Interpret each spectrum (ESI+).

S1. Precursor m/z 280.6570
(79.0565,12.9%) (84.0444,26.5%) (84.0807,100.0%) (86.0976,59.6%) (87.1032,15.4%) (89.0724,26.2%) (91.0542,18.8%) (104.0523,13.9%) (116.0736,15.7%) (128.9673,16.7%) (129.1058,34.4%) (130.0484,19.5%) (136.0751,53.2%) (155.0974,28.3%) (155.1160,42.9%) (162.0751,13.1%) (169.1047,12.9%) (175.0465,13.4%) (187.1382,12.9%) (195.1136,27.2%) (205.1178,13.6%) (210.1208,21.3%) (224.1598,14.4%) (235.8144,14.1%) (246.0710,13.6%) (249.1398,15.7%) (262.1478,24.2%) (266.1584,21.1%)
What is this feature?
Unassigned. tR 148 s.

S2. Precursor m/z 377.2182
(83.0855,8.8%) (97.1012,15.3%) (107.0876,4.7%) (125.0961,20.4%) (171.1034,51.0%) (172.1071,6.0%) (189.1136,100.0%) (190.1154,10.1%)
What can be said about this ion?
Ion formula C18H33O8+; adduct and structure open. This ion alone may not settle the call. tR 181 s.

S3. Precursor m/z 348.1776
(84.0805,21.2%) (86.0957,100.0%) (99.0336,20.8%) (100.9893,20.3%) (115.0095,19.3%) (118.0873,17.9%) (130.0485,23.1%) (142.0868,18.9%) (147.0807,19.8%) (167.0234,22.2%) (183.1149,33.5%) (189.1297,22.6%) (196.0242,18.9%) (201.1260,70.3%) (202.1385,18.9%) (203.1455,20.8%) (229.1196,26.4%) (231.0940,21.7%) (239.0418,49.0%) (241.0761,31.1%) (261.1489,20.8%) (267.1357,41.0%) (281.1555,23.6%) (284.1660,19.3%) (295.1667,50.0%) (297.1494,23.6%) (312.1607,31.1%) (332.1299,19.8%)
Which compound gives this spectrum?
Low-mass fragments fit 142.0868 C7H12NO2+, 118.0873 C5H12NO2+, 84.0805 C5H10N+. tR 114 s.

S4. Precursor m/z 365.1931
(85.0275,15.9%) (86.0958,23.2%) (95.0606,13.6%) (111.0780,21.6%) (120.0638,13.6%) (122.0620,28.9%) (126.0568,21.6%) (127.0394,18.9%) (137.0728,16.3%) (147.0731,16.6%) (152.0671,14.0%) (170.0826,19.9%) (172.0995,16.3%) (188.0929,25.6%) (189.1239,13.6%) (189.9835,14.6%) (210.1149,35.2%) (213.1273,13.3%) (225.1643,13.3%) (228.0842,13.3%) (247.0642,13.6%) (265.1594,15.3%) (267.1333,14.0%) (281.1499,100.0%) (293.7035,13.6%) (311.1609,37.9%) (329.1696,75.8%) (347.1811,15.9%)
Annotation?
Losses from the precursor: H2O to 347.1811, 3 H2O to 311.1609. Low-mass fragments fit 127.0394 C6H7O3+, 95.0606 C5H7N2+. tR 143 s.

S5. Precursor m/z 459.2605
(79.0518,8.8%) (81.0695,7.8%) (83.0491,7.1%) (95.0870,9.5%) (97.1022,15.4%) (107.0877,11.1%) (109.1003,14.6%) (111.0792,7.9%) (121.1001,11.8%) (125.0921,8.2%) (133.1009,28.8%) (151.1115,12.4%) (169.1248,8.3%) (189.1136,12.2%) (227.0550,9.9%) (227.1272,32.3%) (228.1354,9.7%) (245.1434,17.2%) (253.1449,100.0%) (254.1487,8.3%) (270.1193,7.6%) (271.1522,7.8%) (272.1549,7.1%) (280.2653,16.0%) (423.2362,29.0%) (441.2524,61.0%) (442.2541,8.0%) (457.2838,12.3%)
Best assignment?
Low-mass fragments fit 133.1009 C10H13+, 97.1022 C7H13+, 81.0695 C6H9+. tR 240 s.

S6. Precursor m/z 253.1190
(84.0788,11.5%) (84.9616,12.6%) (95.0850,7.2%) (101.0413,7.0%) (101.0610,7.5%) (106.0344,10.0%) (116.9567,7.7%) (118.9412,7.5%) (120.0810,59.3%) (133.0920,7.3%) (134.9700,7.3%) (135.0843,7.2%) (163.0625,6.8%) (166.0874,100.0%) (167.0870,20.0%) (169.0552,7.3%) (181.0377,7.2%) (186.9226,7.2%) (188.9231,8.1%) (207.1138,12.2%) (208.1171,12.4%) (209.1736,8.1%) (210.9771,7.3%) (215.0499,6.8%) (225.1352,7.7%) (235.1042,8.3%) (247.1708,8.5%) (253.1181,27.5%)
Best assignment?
C12H17N2O4+; most likely C12H16N2O4 as [M+H]+. No structure assigned. Class: Carboxylic acids and derivatives. Confidence 0.82. tR 133 s.
Assigned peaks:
m/z 95.0850 C7H11+
m/z 120.0810 C8H10N+
m/z 166.0874 C9H12NO2+
m/z 207.1138 C11H15N2O2+
m/z 253.1181 C12H17N2O4+ precursor
Ranked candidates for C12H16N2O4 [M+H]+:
0.14 Ser-phe, NC(CO)C(=O)NC(Cc1ccccc1)C(=O)O
0.04 H-Phe-Ser-OH, NC(Cc1ccccc1)C(=O)NC(CO)C(=O)O
0.82 other

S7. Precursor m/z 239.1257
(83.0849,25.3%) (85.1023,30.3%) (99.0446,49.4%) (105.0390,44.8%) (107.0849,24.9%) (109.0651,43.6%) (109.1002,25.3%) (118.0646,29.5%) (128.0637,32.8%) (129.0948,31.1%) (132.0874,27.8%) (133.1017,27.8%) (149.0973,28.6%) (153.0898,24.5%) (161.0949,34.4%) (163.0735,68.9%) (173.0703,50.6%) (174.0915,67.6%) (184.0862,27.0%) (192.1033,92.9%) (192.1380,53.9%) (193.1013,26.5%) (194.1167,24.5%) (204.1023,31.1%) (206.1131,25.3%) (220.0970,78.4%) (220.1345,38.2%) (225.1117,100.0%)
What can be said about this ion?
Low-mass fragments fit 118.0646 C8H8N+, 99.0446 C5H7O2+. tR 183 s.

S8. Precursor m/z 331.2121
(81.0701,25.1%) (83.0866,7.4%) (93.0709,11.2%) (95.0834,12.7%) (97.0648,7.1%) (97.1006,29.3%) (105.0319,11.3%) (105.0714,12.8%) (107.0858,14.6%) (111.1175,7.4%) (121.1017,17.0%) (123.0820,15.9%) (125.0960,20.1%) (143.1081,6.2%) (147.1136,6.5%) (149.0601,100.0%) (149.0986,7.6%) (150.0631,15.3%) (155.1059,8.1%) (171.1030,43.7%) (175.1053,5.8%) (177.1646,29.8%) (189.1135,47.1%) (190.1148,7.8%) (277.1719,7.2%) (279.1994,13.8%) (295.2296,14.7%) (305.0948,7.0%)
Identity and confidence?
Best ion formula, uncertain: C17H31O6+. Confidence 0.87. tR 241 s.
Assigned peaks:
m/z 81.0701 C6H9+
m/z 83.0866 C6H11+
m/z 93.0709 C7H9+
m/z 97.0648 C6H9O+
m/z 97.1006 C7H13+
m/z 107.0858 C8H11+
m/z 111.1175 C8H15+
m/z 121.1017 C9H13+
m/z 125.0960 C8H13O+
m/z 149.0601 C9H9O2+
m/z 171.1030 C9H15O3+
m/z 177.1646 C13H21+
m/z 189.1135 C9H17O4+

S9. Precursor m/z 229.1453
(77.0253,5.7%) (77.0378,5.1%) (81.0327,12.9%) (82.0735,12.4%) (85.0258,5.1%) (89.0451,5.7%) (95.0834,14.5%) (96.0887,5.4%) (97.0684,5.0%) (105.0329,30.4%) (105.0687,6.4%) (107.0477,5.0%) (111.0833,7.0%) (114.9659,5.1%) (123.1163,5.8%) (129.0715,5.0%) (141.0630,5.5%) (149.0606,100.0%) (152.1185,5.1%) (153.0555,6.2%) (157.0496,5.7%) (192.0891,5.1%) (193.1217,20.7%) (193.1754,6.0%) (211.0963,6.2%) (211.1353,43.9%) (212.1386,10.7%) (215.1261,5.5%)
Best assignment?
Best ion formula, uncertain: C12H21O4+. This ion alone may not settle the call. Confidence 0.86. tR 226 s.
Assigned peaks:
m/z 105.0329 C7H5O+
m/z 123.1163 C9H15+
m/z 149.0606 C9H9O2+
m/z 157.0496 C7H9O4+

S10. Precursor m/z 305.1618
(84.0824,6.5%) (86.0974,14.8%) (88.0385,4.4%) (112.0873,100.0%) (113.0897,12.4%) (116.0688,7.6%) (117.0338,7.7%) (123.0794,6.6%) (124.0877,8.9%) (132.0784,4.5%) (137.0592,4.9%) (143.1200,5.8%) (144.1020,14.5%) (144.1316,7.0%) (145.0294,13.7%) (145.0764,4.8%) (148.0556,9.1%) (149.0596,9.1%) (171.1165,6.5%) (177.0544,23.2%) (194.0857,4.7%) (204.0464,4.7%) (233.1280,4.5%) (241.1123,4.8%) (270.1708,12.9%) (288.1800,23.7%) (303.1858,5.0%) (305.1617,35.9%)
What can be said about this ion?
Low-mass fragments fit 171.1165 C13H15+, 112.0873 C5H10N3+, 86.0974 C5H12N+. Candidate ion formulas, none certain: C15H21N4O3+ (64% of fragment height). tR 169 s.

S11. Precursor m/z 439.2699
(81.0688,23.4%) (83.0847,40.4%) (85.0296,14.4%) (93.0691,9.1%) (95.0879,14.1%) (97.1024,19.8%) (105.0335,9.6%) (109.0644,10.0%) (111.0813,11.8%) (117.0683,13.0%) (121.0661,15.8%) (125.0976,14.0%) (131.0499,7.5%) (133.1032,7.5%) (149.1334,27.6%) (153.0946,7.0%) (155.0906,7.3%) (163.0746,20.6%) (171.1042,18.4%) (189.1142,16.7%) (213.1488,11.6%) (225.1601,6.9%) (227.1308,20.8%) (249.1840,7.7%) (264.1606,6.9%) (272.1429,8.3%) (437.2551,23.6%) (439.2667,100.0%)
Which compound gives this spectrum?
Low-mass fragments fit 149.1334 C11H17+, 111.0813 C7H11O+. tR 249 s.

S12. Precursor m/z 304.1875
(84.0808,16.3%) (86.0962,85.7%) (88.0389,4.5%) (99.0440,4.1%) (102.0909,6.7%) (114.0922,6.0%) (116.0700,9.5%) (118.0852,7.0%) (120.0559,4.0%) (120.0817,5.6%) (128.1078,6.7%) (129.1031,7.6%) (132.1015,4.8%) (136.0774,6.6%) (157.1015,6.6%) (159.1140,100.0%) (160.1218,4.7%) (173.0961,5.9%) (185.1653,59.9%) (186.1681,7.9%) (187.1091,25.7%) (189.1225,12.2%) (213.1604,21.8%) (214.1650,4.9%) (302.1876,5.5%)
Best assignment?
C13H26N3O5+; most likely C13H25N3O5 as [M+H]+. No structure assigned. Confidence 0.78. tR 155 s.
Assigned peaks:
m/z 84.0808 C5H10N+
m/z 86.0962 C5H12N+
m/z 88.0389 C3H6NO2+
m/z 99.0440 C5H7O2+
m/z 102.0909 C5H12NO+
m/z 114.0922 C6H12NO+
m/z 116.0700 C5H10NO2+
m/z 120.0559 C6H6N3+
m/z 120.0817 C8H10N+
m/z 128.1078 C7H14NO+
m/z 129.1031 C6H13N2O+
m/z 132.1015 C6H14NO2+
m/z 157.1015 C12H13+
m/z 159.1140 C7H15N2O2+
m/z 173.0961 C12H13O+
m/z 185.1653 C10H21N2O+
m/z 187.1091 C8H15N2O3+
m/z 213.1604 C11H21N2O2+

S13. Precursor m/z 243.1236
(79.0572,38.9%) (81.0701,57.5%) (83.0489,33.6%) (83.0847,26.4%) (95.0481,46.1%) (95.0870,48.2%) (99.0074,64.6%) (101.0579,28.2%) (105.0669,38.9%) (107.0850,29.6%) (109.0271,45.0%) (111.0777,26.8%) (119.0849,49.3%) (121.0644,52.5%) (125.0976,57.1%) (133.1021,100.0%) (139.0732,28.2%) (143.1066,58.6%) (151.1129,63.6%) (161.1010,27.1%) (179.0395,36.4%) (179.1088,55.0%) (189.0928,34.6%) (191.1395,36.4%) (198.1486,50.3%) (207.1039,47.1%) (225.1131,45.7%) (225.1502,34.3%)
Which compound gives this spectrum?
Ion formula C12H19O5+; adduct and structure open. tR 190 s.

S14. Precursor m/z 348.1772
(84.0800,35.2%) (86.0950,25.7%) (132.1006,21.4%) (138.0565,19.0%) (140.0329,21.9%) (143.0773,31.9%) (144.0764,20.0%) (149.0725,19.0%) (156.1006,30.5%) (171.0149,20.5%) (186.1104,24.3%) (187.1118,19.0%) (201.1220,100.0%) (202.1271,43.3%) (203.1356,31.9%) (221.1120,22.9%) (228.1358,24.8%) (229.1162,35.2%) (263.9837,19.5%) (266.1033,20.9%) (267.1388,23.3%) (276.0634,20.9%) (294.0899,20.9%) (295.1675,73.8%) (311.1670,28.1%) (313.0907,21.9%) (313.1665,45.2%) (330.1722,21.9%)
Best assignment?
Low-mass fragments fit 144.0764 C5H10N3O2+. tR 137 s.

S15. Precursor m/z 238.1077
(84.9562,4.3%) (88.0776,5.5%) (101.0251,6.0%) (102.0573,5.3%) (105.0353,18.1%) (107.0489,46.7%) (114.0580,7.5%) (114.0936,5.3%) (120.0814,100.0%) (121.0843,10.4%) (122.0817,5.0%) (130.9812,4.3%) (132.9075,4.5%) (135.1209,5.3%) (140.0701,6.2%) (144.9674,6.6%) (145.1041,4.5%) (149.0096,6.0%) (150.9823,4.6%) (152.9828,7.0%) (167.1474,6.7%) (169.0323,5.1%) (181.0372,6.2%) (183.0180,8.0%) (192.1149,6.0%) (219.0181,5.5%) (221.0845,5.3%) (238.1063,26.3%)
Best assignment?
C12H16NO4+; most likely C12H15NO4 as [M+H]+. No structure assigned. Confidence 0.79. tR 124 s.
Assigned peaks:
m/z 107.0489 C7H7O+
m/z 120.0814 C8H10N+
m/z 122.0817 C4H12NO3+
m/z 140.0701 C7H10NO2+
m/z 238.1063 C12H16NO4+ precursor

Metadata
Source: Homo sapiens
Acquired on: maXis
Study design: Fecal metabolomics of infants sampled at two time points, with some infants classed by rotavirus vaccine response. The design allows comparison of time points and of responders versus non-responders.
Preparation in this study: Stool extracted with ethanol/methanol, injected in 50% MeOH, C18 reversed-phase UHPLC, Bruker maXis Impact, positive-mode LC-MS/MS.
Sample metadata: recent antibiotic use: Never; clinical group: rotavirus vaccine non-responder; material: stool; extract: ethanol extraction
Title: CMI - UVA Fecal Metabolomics 10.11.2018
